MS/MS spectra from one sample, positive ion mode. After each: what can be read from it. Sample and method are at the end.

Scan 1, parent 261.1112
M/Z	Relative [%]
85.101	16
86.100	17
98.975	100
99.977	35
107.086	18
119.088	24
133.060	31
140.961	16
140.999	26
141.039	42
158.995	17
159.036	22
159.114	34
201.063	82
Low-mass fragments fit 107.086 C8H11+, 85.101 C6H13+. No formula scored well. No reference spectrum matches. RT 1.0 min.

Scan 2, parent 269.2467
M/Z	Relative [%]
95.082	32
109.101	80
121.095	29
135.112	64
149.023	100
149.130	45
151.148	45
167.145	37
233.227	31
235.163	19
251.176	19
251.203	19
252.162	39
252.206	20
Losses from the precursor: 2 H2O to 233.227. Low-mass fragments fit 151.148 C11H19+, 109.101 C8H13+. No formula scored well. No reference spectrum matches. RT 1.1 min.

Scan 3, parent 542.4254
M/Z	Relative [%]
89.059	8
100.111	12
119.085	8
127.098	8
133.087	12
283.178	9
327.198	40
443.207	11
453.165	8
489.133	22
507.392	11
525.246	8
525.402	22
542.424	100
Losses from the precursor: NH3 to 525.402, H2O + NH3 to 507.392. Low-mass fragments fit 133.087 C6H13O3+, 119.085 C9H11+, 100.111 C6H14N+, 89.059 C4H9O2+. Commonly read as 133.087 (polyethylene glycol unit), 89.059 (polyethylene glycol unit), though other structures fit. No formula scored well. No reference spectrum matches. RT 0.7 min.

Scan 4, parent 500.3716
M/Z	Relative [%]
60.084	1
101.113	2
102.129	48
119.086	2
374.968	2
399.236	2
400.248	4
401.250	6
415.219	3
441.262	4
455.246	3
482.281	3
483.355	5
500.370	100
Tentative composition C29H51NNaO4+. This ion alone may not settle the call. Confidence 0.67. RT 1.1 min.
Fragment ions: m/z 102.129 C6H16N+ | m/z 400.248 C22H35NNaO4+ | m/z 500.370 C29H51NNaO4+ precursor

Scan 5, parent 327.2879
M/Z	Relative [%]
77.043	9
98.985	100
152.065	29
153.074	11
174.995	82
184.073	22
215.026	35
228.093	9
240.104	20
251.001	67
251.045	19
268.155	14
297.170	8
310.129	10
No formula scored well. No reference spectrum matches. RT 1.6 min.

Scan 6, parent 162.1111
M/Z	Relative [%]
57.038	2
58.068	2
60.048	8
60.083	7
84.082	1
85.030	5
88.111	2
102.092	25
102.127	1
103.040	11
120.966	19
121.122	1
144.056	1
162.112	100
Ion formula C7H16NO3+; adduct and structure open. RT 0.3 min.

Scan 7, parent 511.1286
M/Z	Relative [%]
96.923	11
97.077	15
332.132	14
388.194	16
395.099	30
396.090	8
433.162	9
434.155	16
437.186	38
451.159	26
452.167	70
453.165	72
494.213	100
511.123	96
Low-mass fragments fit 97.077 C5H9N2+. No formula scored well. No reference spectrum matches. RT 0.8 min.

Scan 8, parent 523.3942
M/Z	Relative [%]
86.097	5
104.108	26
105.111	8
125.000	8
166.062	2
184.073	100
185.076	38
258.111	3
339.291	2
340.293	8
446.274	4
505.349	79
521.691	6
Low-mass fragments fit 104.108 C5H14NO+, 86.097 C5H12N+. Commonly read as 104.108 (choline), though other structures fit. No formula scored well. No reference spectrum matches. RT 1.8 min.

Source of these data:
Organism: Rattus norvegicus
Method: RP LC-QTOF
Strain: low capacity runner (LCR)
Material: plasma
Time: 14 week of age
Sex: Male
Treatment: untrained control
Data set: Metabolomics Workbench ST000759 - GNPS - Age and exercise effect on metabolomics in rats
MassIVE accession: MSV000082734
